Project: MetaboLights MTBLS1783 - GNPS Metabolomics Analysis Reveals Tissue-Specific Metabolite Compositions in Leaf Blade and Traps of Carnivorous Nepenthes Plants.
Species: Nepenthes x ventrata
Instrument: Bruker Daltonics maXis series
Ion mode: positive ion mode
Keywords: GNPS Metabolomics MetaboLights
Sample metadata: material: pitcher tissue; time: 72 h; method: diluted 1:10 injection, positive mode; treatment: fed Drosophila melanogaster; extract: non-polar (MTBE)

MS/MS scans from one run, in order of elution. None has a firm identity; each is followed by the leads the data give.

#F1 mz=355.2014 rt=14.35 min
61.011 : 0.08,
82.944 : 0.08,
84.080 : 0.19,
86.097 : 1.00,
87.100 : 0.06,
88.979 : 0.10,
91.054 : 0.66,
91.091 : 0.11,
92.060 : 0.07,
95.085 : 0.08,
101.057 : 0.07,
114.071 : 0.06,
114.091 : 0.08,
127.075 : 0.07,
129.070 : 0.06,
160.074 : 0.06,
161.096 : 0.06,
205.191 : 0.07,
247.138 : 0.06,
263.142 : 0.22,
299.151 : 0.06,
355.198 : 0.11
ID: Ion formula probably C21H27N2O3+. This scan alone may not settle the call.
Annotated peaks: 84.080 C5H10N+; 86.097 C5H12N+; 91.054 C7H7+; 95.085 C7H11+; 114.091 C6H12NO+; 127.075 C7H11O2+; 129.070 C10H9+; 161.096 C11H13O+ loss of C10H14N2O2; 263.142 C19H19O+ loss of C2H8N2O2; 355.198 precursor

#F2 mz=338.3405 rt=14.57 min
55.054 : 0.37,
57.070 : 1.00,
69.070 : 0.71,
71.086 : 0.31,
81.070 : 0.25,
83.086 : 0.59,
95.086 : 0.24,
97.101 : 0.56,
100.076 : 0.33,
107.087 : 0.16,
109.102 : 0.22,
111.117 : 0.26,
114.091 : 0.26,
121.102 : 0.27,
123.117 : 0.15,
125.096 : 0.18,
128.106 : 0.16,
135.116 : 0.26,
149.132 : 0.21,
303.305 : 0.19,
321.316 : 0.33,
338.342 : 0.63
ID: C22H44NO+; most likely C22H43NO as [M+H]+. No structure assigned.
Annotated peaks: 55.054 C4H7+; 57.070 C4H9+; 69.070 C5H9+; 71.086 C5H11+; 81.070 C6H9+; 83.086 C6H11+; 95.086 C7H11+; 97.101 C7H13+; 100.076 C5H10NO+; 109.102 C8H13+; 111.117 C8H15+; 114.091 C6H12NO+; 121.102 C9H13+; 123.117 C9H15+; 125.096 C8H13O+; 128.106 C7H14NO+; 135.116 C10H15+; 149.132 C11H17+ loss of C11H27NO; 303.305 C22H39+ loss of H2O + NH3; 321.316 C22H41O+ loss of NH3; 338.342 precursor

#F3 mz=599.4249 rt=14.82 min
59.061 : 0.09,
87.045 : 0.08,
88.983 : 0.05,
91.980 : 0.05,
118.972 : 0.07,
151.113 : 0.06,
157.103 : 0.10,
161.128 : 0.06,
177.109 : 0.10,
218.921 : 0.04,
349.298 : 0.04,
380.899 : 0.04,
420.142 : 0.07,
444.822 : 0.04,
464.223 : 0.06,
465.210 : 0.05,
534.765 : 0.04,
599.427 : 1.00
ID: Ion formula probably C35H60NaO6+. This scan alone may not settle the call.

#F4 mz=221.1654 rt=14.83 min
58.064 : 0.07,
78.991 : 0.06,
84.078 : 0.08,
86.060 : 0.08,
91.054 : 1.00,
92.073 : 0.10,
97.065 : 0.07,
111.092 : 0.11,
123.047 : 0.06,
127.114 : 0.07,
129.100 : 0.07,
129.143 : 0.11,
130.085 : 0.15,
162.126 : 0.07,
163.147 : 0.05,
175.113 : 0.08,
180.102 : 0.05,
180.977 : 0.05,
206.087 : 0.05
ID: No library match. Formula: undetermined. Low-mass fragments fit 97.065 C6H9O+, 91.054 C7H7+, 86.060 C4H8NO+.

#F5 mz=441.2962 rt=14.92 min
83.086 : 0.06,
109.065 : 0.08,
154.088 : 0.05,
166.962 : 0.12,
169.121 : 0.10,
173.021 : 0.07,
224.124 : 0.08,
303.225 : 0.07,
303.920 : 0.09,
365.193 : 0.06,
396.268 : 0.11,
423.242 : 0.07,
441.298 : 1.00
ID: Ion formula probably C26H42NaO4+. This scan alone may not settle the call.

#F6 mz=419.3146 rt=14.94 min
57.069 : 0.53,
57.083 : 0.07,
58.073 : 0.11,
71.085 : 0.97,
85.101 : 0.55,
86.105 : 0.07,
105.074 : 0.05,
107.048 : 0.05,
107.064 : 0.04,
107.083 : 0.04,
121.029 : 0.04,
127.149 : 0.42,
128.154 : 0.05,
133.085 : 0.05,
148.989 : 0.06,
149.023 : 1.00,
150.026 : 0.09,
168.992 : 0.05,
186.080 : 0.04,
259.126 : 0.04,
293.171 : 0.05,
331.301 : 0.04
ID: C26H43O4+; most likely C26H42O4 as [M+H]+. No structure assigned.
Possible structures for C26H42O4 [M+H]+ (probability): Diisononyl phthalate, CC(C)CCCCCCOC(=O)c1ccccc1C(=O)OCCCCCCC(C)C: 0.30; Bis(3,5,5-trimethylhexyl) phthalate, CC(CCOC(=O)c1ccccc1C(=O)OCCC(C)CC(C)(C)C)CC(C)(C)C: 0.05; bis(2,4-dimethylheptyl) benzene-1,2-dicarboxylate, CCCC(C)CC(C)COC(=O)c1ccccc1C(=O)OCC(C)CC(C)CCC: 0.03; something else: 0.62
Annotated peaks: 57.069 C4H9+; 71.085 C5H11+; 85.101 C6H13+; 107.048 C7H7O+; 127.149 C9H19+; 149.023 C8H5O3+

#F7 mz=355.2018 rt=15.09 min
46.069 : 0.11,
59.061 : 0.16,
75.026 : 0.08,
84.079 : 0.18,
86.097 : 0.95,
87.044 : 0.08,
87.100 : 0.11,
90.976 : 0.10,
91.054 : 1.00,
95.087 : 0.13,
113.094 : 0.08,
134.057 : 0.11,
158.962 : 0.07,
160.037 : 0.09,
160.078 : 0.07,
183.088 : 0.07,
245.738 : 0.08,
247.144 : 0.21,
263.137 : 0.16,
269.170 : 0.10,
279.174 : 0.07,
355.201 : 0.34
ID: Composition C21H27N2O3+; not identified further. This scan alone may not settle the call.
Annotated peaks: 59.061 C2H7N2+; 86.097 C5H12N+; 87.044 C4H7O2+; 91.054 C7H7+; 247.144 C14H19N2O2+ loss of C7H8O; 279.174 C20H23O+ loss of CH4N2O2; 355.201 precursor

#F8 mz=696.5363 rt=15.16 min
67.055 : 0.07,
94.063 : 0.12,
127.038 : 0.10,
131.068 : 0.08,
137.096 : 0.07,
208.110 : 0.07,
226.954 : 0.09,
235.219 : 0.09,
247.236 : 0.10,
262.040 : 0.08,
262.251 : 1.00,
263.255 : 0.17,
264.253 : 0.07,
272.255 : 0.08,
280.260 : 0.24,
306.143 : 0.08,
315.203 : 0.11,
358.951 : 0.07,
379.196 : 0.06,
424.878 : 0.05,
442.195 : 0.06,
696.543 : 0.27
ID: Ion formula probably C40H74NO8+.

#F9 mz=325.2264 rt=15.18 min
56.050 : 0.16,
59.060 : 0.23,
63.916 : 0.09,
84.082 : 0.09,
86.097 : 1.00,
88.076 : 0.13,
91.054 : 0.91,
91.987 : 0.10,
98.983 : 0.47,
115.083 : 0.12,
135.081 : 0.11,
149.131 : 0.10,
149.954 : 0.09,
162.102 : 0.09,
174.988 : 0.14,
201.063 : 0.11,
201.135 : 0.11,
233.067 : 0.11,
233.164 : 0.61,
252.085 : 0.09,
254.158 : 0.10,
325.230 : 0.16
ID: Likely Denatonium, CC[N+](CC)(CC(=O)Nc1c(C)cccc1C)Cc1ccccc1 (C21H29N2O, [M]+).
Possible structures for C21H29N2O [M]+ (probability): Denatonium, CC[N+](CC)(CC(=O)Nc1c(C)cccc1C)Cc1ccccc1: 0.85; something else: 0.15
Annotated peaks: 56.050 C3H6N+; 59.060 C2H7N2+; 84.082 C5H10N+; 86.097 C5H12N+; 88.076 C4H10NO+; 91.054 C7H7+ benzyl/tropylium; 233.164 C14H21N2O+ loss of C7H8; 325.230 precursor

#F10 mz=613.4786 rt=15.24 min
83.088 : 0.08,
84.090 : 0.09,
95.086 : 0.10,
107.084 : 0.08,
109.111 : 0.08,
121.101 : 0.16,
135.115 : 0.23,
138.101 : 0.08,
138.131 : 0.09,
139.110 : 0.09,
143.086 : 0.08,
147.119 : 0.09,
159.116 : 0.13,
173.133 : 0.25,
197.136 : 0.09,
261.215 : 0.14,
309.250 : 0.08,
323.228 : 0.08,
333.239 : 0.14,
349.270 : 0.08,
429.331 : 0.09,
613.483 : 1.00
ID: Composition C39H65O5+; not identified further. This scan alone may not settle the call.

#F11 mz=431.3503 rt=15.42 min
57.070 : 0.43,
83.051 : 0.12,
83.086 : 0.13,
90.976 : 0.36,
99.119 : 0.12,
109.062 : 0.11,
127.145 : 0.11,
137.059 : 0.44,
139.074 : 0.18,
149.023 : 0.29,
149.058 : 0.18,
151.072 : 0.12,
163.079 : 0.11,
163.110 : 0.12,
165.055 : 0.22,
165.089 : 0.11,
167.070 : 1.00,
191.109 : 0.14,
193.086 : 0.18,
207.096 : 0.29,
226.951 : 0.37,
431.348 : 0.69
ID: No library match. Formula: undetermined. Low-mass fragments fit 57.070 C4H9+.

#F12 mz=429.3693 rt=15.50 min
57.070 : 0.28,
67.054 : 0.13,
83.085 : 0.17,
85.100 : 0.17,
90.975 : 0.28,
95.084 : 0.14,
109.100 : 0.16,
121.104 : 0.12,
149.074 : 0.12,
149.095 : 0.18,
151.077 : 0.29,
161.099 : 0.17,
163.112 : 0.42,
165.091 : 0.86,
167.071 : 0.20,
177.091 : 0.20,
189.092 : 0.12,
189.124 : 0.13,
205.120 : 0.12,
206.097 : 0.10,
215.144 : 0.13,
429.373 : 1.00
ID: Composition C29H49O2+; not identified further. This scan alone may not settle the call.

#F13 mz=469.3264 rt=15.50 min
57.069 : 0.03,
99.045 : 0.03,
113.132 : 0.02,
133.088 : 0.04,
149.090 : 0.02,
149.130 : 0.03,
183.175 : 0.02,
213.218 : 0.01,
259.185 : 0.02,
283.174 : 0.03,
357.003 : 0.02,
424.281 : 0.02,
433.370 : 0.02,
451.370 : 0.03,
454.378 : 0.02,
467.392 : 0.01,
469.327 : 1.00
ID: Ion formula probably C28H46NaO4+. This scan alone may not settle the call.

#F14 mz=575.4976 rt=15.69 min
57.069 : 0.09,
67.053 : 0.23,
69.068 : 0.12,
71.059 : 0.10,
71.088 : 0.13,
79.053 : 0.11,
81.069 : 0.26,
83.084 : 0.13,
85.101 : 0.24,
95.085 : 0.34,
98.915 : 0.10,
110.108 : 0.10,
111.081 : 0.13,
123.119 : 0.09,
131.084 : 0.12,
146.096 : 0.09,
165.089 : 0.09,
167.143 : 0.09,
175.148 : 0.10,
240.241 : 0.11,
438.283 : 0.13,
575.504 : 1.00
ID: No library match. Tentative formulas, best first: C32H67N2O6+, score 0.21. Low-mass fragments fit 167.143 C11H19O+, 146.096 C10H12N+, 111.081 C7H11O+, 95.085 C7H11+, 85.101 C6H13+, 81.069 C6H9+, 67.053 C5H7+.

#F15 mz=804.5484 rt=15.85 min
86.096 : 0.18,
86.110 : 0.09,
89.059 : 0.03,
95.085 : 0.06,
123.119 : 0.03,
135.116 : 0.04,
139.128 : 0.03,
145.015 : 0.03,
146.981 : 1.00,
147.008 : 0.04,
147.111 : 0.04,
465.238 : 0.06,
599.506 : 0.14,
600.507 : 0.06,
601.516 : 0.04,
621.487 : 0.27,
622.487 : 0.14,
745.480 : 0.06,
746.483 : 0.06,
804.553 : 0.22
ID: A weak lead: PC 36:4, C44H80NO8P, [M+Na]+.
Annotated peaks: 86.096 C5H12N+; 95.085 C7H11+; 146.981 C2H5NaO4P+; 599.506 C42H65NO+•; 804.553 precursor

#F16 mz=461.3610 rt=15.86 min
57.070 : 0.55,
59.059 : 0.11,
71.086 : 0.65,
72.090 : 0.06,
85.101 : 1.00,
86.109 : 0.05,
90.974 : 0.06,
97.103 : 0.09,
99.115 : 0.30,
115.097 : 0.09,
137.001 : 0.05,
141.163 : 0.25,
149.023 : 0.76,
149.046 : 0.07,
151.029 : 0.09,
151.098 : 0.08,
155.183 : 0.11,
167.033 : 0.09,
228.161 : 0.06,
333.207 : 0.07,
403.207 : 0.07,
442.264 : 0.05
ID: Tentatively CC(C)CCCCCCCCOC(=O)c1ccccc1C(=O)OCCCCCCCC(C)C or a related isomer (C29H48O4, [M+H]+).
Possible structures for C29H48O4 [M+H]+ (probability): CC(C)CCCCCCCCOC(=O)c1ccccc1C(=O)OCCCCCCCC(C)C: 0.16; 1-O-decyl 2-O-undecyl benzene-1,2-dicarboxylate, CCCCCCCCCCCOC(=O)c1ccccc1C(=O)OCCCCCCCCCC: 0.08; CC(C)CCCCCCCCCCOC(=O)c1ccccc1C(=O)OCCCCCC(C)C: 0.05; 1-O-decyl 2-O-(9-methyldecyl) benzene-1,2-dicarboxylate, CCCCCCCCCCOC(=O)c1ccccc1C(=O)OCCCCCCCCC(C)C: 0.04; 2-O-(8-methylnonyl) 1-O-undecyl benzene-1,2-dicarboxylate, CCCCCCCCCCCOC(=O)c1ccccc1C(=O)OCCCCCCCC(C)C: 0.03; something else: 0.64
Annotated peaks: 57.070 C4H9+; 71.086 C5H11+; 85.101 C6H13+; 141.163 C10H21+; 149.023 C8H5O3+; 167.033 C8H7O4+

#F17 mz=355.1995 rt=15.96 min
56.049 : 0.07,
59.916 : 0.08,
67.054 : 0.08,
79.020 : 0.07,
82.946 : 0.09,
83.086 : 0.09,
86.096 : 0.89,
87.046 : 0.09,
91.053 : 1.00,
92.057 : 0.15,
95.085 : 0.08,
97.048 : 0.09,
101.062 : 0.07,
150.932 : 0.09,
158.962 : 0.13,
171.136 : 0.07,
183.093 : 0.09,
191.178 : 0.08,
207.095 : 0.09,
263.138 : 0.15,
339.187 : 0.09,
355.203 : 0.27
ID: Composition C21H27N2O3+; not identified further. This scan alone may not settle the call.
Annotated peaks: 56.049 C3H6N+; 67.054 C5H7+; 83.086 C6H11+; 86.096 C5H12N+; 91.053 C7H7+; 95.085 C7H11+; 263.138 C14H19N2O3+ loss of C7H8; 355.203 precursor

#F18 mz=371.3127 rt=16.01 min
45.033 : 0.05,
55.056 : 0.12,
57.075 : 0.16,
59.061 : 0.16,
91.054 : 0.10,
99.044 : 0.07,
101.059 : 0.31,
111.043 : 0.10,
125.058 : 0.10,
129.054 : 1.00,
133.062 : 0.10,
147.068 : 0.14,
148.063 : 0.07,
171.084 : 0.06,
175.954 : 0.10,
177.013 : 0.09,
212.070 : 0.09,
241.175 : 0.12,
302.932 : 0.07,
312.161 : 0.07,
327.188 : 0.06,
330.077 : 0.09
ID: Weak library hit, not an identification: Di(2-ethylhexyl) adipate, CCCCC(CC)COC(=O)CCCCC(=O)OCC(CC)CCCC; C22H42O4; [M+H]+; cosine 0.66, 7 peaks. Formula: undetermined. Low-mass fragments fit 129.054 C6H9O3+, 99.044 C5H7O2+, 91.054 C7H7+, 59.061 C2H7N2+.

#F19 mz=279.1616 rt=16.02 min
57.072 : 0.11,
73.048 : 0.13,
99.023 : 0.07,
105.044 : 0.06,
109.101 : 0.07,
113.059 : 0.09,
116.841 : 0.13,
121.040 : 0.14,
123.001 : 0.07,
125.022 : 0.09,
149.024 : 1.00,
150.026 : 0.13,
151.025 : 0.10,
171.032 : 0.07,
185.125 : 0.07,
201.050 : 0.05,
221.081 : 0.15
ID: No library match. Tentative formulas, best first: C13H27O4S+, score 0.11. Low-mass fragments fit 109.101 C8H13+, 105.044 C6H5N2+.

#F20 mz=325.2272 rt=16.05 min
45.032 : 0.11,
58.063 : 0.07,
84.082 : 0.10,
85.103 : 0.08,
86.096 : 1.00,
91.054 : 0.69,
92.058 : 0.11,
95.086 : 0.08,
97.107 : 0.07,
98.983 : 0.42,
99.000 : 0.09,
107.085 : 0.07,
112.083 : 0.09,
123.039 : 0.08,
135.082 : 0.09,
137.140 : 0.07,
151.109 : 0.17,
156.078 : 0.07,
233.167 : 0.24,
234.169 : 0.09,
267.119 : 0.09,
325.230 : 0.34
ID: Likely Denatonium, CC[N+](CC)(CC(=O)Nc1c(C)cccc1C)Cc1ccccc1 (C21H29N2O, [M]+). This scan alone may not settle the call.
Possible structures for C21H29N2O [M]+ (probability): Denatonium, CC[N+](CC)(CC(=O)Nc1c(C)cccc1C)Cc1ccccc1: 0.80; something else: 0.20
Annotated peaks: 86.096 C5H12N+; 91.054 C7H7+ benzyl/tropylium; 95.086 C7H11+; 107.085 C8H11+ from *c1c(C)cccc1C; 325.230 precursor

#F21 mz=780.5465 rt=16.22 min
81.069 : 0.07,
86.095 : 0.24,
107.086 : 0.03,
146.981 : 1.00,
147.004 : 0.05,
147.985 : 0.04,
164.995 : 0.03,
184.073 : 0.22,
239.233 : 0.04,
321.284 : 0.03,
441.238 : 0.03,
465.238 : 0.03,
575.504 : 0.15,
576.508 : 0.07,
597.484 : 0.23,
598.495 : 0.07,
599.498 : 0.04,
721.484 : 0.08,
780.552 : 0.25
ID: Ion formula probably C42H80NNaO8P+. Class: Glycerophospholipids.
Annotated peaks: 81.069 C6H9+; 86.095 C5H12N+; 146.981 C2H5NaO4P+; 575.504 C37H67O4+; 599.498 C37H68NaO4+ loss of C5H12NO4P; 780.552 precursor

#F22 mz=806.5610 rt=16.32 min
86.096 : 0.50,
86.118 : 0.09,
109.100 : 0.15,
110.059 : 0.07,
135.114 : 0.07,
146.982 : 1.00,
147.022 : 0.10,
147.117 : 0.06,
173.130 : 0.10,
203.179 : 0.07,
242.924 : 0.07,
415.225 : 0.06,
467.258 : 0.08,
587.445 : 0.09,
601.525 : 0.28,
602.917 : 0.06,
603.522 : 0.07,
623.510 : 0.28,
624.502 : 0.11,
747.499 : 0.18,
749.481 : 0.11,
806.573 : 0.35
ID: Ion formula probably C44H82NNaO8P+. This scan alone may not settle the call.
Annotated peaks: 86.096 C5H12N+; 110.059 C6H8NO+; 146.982 C2H5NaO4P+; 147.117 C11H15+; 203.179 C15H23+; 587.445 C33H64O6P+; 806.573 precursor
